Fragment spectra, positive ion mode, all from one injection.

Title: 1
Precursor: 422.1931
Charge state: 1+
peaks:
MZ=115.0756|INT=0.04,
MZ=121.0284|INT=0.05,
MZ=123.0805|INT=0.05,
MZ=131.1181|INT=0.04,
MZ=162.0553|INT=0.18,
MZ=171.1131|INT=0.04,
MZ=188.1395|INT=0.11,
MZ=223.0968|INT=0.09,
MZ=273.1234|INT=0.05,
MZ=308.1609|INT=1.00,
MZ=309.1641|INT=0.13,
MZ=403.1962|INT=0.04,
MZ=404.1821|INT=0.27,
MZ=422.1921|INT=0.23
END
C20H28N3O7+; most likely C20H27N3O7 as [M+H]+. No structure assigned. Observed at 270 s.
Peak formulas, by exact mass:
115.0756: C6H11O2+
121.0284: C7H5O2+
123.0805: C8H11O+
131.1181: C6H15N2O+
162.0553: C9H8NO2+
171.1131: C8H15N2O2+
188.1395: C8H18N3O2+
223.0968: C12H15O4+
273.1234: C15H17N2O3+
308.1609: C15H22N3O4+
404.1821: C20H26N3O6+ (loss of H2O)
422.1921: precursor

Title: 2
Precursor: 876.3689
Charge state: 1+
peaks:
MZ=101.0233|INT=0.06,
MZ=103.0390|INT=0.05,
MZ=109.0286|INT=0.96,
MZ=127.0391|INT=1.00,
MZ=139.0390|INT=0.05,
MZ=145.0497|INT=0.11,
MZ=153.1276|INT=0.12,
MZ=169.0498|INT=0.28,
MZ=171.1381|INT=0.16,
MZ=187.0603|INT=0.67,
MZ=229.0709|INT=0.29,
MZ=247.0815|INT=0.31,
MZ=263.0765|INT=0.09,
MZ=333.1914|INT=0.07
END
C36H62NO23+; most likely C36H58O23 as [M+NH4]+. No structure assigned. Observed at 259 s.
Peak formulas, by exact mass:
101.0233: C4H5O3+
103.0390: C4H7O3+
109.0286: C6H5O2+
127.0391: C6H7O3+
139.0390: C7H7O3+
145.0497: C6H9O4+
153.1276: C10H17O+
169.0498: C8H9O4+
171.1381: C10H19O2+
187.0603: C8H11O5+
229.0709: C10H13O6+
247.0815: C10H15O7+
263.0765: C10H15O8+
333.1914: C16H29O7+

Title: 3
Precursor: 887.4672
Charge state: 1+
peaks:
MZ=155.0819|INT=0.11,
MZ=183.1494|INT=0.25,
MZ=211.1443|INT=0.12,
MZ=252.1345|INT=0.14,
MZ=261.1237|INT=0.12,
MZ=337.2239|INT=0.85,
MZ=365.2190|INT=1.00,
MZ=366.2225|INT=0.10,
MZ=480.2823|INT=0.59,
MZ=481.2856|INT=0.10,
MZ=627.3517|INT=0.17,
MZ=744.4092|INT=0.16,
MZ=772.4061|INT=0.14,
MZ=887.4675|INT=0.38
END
C46H63N8O10+; most likely C46H62N8O10 as [M+H]+. No structure assigned. Likely class: Carboxylic acids and derivatives. Observed at 242 s.
Peak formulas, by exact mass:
155.0819: C7H11N2O2+
183.1494: C10H19N2O+
211.1443: C11H19N2O2+
252.1345: C12H18N3O3+
261.1237: C14H17N2O3+
887.4675: precursor
Chance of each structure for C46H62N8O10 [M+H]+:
CCC(C)C(NC(=O)C1CCCN1C(=O)CNC(=O)C1CCCN1C(=O)C(Cc1ccccc1)NC(=O)C1CCCN1C(=O)C(N)Cc1ccc(O)cc1)C(=O)N1CCCC1C(=O)O (0.30)
CC(C)CC(NC(=O)C1CCCN1C(=O)CNC(=O)C1CCCN1C(=O)C(Cc1ccccc1)NC(=O)C1CCCN1C(=O)C(N)Cc1ccc(O)cc1)C(=O)N1CCCC1C(=O)O (in silico) (0.03)
none of these (0.67)

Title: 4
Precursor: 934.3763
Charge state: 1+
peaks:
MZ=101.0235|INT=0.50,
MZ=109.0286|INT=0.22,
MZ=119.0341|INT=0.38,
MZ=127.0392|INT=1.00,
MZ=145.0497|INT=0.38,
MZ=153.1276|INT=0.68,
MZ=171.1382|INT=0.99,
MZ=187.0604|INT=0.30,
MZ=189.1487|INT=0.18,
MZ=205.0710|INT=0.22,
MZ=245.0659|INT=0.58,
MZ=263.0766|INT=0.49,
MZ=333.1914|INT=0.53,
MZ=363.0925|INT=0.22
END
Low-mass fragments fit 171.1382 C10H19O2+, 153.1276 C10H17O+, 127.0392 C6H7O3+, 109.0286 C6H5O2+, 101.0235 C4H5O3+. No formula scored well. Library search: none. Observed at 246 s.

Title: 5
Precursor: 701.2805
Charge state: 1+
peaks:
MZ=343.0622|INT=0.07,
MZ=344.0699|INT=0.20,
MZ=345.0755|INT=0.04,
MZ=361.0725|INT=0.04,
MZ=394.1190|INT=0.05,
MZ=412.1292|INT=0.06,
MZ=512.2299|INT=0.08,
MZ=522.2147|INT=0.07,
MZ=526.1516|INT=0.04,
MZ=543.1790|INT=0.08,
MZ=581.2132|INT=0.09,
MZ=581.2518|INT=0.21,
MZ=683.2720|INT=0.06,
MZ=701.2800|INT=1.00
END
Precursor loses H2O to 683.2720. Candidate ion formulas, none certain: C37H41N4O10+, score 0.12. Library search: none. Observed at 273 s.

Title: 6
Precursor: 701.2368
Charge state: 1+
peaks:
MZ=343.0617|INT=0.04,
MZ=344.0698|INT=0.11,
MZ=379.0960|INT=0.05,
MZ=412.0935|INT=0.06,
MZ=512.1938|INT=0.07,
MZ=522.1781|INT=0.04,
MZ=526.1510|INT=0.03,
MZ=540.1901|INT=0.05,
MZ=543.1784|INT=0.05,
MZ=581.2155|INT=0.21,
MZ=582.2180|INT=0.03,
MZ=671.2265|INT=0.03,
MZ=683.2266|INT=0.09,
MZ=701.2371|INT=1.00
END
Precursor loses H2O to 683.2266, CH2O to 671.2265. Candidate ion formulas, none certain: C25H41N4O19+, score 0.12. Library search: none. Observed at 263 s.

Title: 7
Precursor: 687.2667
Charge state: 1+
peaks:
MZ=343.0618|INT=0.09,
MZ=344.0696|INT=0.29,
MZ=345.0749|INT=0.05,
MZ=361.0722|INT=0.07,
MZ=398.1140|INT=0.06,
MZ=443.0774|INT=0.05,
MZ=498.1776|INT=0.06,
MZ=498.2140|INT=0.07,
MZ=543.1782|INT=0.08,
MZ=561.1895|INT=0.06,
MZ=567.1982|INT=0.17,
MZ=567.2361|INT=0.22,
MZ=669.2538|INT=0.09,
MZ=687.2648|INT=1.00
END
Precursor loses H2O to 669.2538. Candidate ion formulas, none certain: C36H39N4O10+, score 0.17. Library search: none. Observed at 256 s.

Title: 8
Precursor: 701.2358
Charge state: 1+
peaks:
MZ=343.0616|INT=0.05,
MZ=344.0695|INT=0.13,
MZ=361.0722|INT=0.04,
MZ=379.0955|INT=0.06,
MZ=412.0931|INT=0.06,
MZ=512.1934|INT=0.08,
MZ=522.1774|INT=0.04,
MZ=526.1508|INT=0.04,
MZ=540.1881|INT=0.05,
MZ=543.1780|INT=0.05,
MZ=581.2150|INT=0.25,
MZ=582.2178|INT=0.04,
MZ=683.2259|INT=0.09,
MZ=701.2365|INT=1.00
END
Precursor loses H2O to 683.2259. Candidate ion formulas, none certain: C25H41N4O19+, score 0.22; C37H37N2O12+, score 0.09. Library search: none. Observed at 257 s.

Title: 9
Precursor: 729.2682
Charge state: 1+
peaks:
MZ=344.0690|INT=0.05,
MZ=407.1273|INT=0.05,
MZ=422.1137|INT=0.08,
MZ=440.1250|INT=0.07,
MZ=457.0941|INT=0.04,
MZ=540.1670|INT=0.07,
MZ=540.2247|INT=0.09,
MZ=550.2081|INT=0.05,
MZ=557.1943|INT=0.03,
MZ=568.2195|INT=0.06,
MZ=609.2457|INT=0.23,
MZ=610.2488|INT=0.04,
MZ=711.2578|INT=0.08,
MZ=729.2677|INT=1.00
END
Precursor loses H2O to 711.2578. Candidate ion formulas, none certain: C27H45N4O19+, score 0.28. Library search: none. Observed at 270 s.

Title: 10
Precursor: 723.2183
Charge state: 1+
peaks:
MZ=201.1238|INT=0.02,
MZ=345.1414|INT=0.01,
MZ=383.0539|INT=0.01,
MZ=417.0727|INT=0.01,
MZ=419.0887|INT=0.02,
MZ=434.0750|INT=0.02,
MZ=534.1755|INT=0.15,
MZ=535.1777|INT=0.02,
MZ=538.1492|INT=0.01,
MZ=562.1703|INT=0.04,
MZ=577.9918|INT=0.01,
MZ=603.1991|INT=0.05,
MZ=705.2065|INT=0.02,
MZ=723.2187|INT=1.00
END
Precursor loses H2O to 705.2065. Candidate ion formulas, none certain: C39H35N2O12+, score 0.27. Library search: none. Observed at 263 s.

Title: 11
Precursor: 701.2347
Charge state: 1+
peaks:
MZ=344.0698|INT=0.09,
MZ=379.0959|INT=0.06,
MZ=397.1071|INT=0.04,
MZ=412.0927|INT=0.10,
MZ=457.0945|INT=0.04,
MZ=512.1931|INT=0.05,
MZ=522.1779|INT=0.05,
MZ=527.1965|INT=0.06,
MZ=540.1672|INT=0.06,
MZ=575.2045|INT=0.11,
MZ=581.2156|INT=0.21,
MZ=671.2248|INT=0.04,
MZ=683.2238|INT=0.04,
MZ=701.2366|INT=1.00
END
Precursor loses H2O to 683.2238, CH2O to 671.2248. Candidate ion formulas, none certain: C37H37N2O12+, score 0.16; C25H41N4O19+, score 0.14. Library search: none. Observed at 246 s.

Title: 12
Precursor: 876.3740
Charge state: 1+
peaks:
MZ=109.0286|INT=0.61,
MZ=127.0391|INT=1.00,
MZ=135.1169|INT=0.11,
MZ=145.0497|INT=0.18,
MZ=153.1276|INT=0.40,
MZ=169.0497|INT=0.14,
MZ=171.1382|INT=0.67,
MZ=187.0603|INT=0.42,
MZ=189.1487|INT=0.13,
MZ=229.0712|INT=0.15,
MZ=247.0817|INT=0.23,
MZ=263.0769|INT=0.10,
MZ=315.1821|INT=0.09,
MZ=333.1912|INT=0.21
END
C36H62NO23+; most likely C36H58O23 as [M+NH4]+. No structure assigned. Observed at 271 s.
Peak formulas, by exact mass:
109.0286: C6H5O2+
127.0391: C6H7O3+
135.1169: C10H15+
145.0497: C6H9O4+
153.1276: C10H17O+
169.0497: C8H9O4+
171.1382: C10H19O2+
187.0603: C8H11O5+
189.1487: C10H21O3+
229.0712: C10H13O6+
247.0817: C10H15O7+
263.0769: C10H15O8+
333.1912: C16H29O7+

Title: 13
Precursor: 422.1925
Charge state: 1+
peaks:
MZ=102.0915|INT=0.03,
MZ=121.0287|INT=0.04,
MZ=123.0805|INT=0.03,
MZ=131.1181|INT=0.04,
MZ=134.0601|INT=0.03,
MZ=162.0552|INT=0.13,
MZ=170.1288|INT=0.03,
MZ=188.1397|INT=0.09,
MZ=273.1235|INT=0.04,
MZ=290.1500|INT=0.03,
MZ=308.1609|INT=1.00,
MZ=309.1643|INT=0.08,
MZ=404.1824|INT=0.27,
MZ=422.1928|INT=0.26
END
C20H28N3O7+; most likely C20H27N3O7 as [M+H]+. No structure assigned. Observed at 252 s.
Peak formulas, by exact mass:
162.0552: C9H8NO2+
188.1397: C8H18N3O2+
273.1235: C15H17N2O3+
308.1609: C15H22N3O4+
404.1824: C20H26N3O6+ (loss of H2O)
422.1928: precursor

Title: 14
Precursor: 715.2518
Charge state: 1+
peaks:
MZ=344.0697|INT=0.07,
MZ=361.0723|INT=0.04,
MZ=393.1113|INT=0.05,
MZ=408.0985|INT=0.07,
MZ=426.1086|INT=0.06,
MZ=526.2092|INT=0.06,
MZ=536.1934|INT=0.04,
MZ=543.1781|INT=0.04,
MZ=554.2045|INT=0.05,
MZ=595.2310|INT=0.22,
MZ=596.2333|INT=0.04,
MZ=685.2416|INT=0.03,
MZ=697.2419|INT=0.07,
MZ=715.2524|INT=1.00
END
Precursor loses H2O to 697.2419, CH2O to 685.2416. Candidate ion formulas, none certain: C26H43N4O19+, score 0.88; C38H39N2O12+, score 0.10. Top candidate: [M+H]+ of C26H42N4O19. Assuming C26H43N4O19+: assigned ions: 697.2419 C26H41N4O18+, 685.2416 C25H41N4O18+, 595.2310 C19H39N4O17+, 554.2045 C17H36N3O17+, 536.1934 C17H34N3O16+, 526.2092 C16H36N3O16+, 426.1086 C11H24NO16+, 408.0985 C11H22NO15+. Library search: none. Observed at 272 s.

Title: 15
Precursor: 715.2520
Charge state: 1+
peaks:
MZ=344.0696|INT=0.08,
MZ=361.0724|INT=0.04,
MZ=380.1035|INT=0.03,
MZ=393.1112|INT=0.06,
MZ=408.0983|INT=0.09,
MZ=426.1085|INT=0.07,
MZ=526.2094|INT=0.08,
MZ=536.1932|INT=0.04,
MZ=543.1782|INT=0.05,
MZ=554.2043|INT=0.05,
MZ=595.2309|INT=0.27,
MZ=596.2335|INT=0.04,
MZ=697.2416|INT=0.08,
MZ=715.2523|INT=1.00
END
Precursor loses H2O to 697.2416. Candidate ion formulas, none certain: C26H43N4O19+, score 0.21. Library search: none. Observed at 267 s.

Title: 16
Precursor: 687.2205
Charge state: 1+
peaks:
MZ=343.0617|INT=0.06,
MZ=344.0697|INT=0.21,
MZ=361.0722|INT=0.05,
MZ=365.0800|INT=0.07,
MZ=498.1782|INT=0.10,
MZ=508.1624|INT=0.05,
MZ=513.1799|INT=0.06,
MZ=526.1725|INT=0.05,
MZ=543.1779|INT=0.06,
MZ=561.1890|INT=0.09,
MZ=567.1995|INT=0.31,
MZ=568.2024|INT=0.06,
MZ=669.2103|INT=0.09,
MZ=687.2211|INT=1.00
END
Precursor loses H2O to 669.2103. Candidate ion formulas, none certain: C30H37F2N2O14+, score 0.88; C36H35N2O12+, score 0.10. Top candidate: [M+H]+ of C30H36F2N2O14. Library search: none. Observed at 247 s.

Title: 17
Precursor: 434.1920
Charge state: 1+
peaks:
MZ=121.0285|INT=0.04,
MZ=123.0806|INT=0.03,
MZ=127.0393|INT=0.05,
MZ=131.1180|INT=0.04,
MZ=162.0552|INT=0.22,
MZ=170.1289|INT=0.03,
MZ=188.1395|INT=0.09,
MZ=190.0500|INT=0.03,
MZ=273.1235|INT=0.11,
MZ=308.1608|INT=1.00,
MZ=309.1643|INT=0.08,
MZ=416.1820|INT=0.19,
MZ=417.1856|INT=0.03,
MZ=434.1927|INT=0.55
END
Best ion formula, uncertain: C21H28N3O7+. Observed at 260 s.
Peak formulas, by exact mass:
121.0285: C7H5O2+
127.0393: C6H7O3+
162.0552: C9H8NO2+
188.1395: C8H18N3O2+
273.1235: C15H17N2O3+
308.1608: C15H22N3O4+
416.1820: C21H26N3O6+ (loss of H2O)
434.1927: precursor

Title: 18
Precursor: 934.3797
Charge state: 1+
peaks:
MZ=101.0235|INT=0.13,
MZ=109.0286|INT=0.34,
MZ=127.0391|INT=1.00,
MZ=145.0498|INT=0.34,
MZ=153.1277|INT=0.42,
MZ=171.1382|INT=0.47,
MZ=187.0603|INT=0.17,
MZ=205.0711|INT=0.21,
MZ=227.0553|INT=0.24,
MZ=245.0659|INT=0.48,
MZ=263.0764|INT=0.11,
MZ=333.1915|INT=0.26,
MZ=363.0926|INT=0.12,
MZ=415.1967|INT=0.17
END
Low-mass fragments fit 171.1382 C10H19O2+, 153.1277 C10H17O+, 127.0391 C6H7O3+, 109.0286 C6H5O2+, 101.0235 C4H5O3+. No formula scored well. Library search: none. Observed at 267 s.

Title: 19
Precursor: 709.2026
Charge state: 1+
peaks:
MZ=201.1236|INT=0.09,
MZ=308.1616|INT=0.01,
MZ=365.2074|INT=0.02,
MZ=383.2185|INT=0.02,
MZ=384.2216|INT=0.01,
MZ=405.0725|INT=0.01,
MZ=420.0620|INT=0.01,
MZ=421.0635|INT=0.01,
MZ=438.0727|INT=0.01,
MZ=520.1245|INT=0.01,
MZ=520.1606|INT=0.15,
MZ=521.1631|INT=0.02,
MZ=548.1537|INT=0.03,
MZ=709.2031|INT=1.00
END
Candidate ion formulas, none certain: C38H33N2O12+, score 0.29. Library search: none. Observed at 250 s.

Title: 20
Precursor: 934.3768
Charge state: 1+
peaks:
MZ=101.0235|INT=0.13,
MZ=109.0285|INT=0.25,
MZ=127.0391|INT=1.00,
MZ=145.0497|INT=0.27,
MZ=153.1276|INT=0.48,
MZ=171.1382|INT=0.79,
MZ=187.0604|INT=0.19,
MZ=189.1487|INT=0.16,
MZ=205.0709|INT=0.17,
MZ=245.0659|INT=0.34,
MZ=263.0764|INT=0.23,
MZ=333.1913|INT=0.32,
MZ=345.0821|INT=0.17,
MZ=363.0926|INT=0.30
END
Low-mass fragments fit 171.1382 C10H19O2+, 153.1276 C10H17O+, 127.0391 C6H7O3+, 109.0285 C6H5O2+, 101.0235 C4H5O3+. No formula scored well. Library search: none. Observed at 257 s.

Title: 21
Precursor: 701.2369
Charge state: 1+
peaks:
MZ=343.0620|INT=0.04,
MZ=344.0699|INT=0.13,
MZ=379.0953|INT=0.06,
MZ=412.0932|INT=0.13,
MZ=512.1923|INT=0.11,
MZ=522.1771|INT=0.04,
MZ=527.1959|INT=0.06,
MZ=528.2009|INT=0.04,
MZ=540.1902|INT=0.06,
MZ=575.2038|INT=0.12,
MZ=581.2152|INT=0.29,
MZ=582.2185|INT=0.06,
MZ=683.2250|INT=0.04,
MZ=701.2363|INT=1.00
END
Precursor loses H2O to 683.2250. No formula scored well. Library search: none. Observed at 246 s.

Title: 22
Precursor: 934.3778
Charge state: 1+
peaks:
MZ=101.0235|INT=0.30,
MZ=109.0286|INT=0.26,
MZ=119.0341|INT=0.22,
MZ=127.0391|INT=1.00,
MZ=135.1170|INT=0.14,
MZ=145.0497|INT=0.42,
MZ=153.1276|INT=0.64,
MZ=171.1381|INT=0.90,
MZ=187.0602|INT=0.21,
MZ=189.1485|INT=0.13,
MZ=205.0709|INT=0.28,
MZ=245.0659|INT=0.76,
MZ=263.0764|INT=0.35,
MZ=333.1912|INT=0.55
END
Low-mass fragments fit 171.1381 C10H19O2+, 153.1276 C10H17O+, 135.1170 C10H15+, 127.0391 C6H7O3+, 109.0286 C6H5O2+, 101.0235 C4H5O3+. No formula scored well. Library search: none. Observed at 251 s.

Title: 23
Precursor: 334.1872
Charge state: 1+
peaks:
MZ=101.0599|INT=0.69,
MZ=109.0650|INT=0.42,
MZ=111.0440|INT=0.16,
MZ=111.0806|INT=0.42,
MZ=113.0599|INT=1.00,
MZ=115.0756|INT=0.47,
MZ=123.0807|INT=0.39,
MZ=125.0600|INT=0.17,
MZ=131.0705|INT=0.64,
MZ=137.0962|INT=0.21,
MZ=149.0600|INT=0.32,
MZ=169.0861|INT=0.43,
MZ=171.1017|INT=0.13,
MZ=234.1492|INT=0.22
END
Best ion formula, uncertain: C15H28NO7+. Observed at 263 s.
Peak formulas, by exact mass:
101.0599: C5H9O2+
109.0650: C7H9O+
111.0440: C6H7O2+
111.0806: C7H11O+
113.0599: C6H9O2+
115.0756: C6H11O2+
123.0807: C8H11O+
125.0600: C7H9O2+
131.0705: C6H11O3+
137.0962: C9H13O+
149.0600: C9H9O2+
169.0861: C9H13O3+
171.1017: C9H15O3+
234.1492: C14H20NO2+

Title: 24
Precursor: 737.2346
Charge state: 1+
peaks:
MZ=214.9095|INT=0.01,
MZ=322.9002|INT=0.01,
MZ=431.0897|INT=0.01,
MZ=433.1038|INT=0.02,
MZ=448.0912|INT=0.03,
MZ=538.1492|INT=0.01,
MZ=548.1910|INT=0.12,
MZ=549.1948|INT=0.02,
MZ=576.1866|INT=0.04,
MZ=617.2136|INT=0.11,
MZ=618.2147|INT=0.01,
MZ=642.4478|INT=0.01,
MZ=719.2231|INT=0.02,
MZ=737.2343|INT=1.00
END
Precursor loses H2O to 719.2231. Candidate ion formulas, none certain: C40H37N2O12+, score 0.73. Top candidate: [M+H]+ of C40H36N2O12. Assuming C40H37N2O12+: fragments: 719.2231 C40H35N2O11+, 617.2136 C33H33N2O10+, 576.1866 C31H30NO10+, 548.1910 C30H30NO9+, 538.1492 C31H24NO8+, 433.1038 C23H17N2O7+. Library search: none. Observed at 272 s.

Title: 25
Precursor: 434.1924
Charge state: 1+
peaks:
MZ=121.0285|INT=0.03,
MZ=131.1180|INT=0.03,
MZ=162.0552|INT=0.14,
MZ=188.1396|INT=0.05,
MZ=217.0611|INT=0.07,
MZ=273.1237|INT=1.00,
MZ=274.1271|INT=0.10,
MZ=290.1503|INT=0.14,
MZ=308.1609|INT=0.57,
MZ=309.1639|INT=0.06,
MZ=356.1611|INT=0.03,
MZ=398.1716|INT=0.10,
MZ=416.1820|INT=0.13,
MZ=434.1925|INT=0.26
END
Best ion formula, uncertain: C21H28N3O7+. Observed at 245 s.
Peak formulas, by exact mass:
162.0552: C9H8NO2+
188.1396: C8H18N3O2+
217.0611: C11H9N2O3+
273.1237: C15H17N2O3+
290.1503: C15H20N3O3+
308.1609: C15H22N3O4+
398.1716: C21H24N3O5+ (loss of 2 H2O)
416.1820: C21H26N3O6+ (loss of H2O)
434.1925: precursor

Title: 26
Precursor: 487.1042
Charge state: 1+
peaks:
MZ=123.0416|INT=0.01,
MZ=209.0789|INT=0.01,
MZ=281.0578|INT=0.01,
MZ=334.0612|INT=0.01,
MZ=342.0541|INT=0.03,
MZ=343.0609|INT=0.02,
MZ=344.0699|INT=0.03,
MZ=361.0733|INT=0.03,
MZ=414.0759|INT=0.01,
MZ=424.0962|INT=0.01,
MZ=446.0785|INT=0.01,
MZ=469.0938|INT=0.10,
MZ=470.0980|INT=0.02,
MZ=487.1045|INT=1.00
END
Precursor loses H2O to 469.0938. No formula scored well. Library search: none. Observed at 266 s.

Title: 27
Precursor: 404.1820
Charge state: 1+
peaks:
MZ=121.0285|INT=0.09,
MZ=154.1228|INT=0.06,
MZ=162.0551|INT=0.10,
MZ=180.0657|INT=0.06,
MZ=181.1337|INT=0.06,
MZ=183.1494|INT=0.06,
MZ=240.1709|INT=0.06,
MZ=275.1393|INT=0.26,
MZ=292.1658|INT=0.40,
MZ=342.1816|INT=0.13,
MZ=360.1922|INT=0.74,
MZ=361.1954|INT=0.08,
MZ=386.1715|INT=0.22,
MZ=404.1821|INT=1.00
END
C20H26N3O6+; most likely C20H25N3O6 as [M+H]+. No structure assigned. Observed at 255 s.
Peak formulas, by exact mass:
121.0285: C7H5O2+
154.1228: C9H16NO+
162.0551: C9H8NO2+
180.0657: C9H10NO3+
181.1337: C10H17N2O+
183.1494: C10H19N2O+
240.1709: C12H22N3O2+
275.1393: C15H19N2O3+
292.1658: C15H22N3O3+
342.1816: C19H24N3O3+ (loss of CH2O3)
360.1922: C19H26N3O4+ (loss of CO2)
386.1715: C20H24N3O5+ (loss of H2O)
404.1821: precursor

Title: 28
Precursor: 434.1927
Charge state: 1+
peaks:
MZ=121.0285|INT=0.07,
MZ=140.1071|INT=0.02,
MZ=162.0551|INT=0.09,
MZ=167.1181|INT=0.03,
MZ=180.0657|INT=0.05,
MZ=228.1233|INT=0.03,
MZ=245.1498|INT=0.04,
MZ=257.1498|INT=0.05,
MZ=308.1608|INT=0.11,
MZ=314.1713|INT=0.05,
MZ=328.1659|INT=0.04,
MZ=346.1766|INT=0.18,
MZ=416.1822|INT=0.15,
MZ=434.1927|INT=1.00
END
Best ion formula, uncertain: C21H28N3O7+. Observed at 265 s.
Peak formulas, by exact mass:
121.0285: C7H5O2+
140.1071: C8H14NO+
162.0551: C9H8NO2+
167.1181: C9H15N2O+
180.0657: C9H10NO3+
228.1233: C11H18NO4+
245.1498: C11H21N2O4+
257.1498: C12H21N2O4+
308.1608: C15H22N3O4+
314.1713: C14H24N3O5+
328.1659: C18H22N3O3+
346.1766: C18H24N3O4+ (loss of C3H4O3)
416.1822: C21H26N3O6+ (loss of H2O)
434.1927: precursor

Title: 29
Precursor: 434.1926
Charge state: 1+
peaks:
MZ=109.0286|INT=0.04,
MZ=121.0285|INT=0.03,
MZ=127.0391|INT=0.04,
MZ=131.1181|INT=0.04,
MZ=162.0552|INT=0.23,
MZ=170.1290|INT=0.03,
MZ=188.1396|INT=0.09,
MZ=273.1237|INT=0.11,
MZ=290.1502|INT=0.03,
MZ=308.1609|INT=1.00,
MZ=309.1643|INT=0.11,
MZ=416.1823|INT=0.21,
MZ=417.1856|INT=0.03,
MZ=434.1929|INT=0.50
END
Best ion formula, uncertain: C21H28N3O7+. Observed at 271 s.
Peak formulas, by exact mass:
127.0391: C6H7O3+
162.0552: C9H8NO2+
188.1396: C8H18N3O2+
273.1237: C15H17N2O3+
308.1609: C15H22N3O4+
416.1823: C21H26N3O6+ (loss of H2O)
434.1929: precursor

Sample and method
Organism or sample type: Streptomyces sp.
Mass spectrometer: Q Exactive
Preparation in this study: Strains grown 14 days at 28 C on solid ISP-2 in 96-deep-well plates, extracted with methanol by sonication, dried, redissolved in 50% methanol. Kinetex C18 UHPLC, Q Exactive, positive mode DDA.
Material: culture extract
Extract: methanol
Medium: ISP-2 agar
Time: 14 days
Method: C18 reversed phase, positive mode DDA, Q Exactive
Title: 100 actinobacteria strains in ISP-2 media
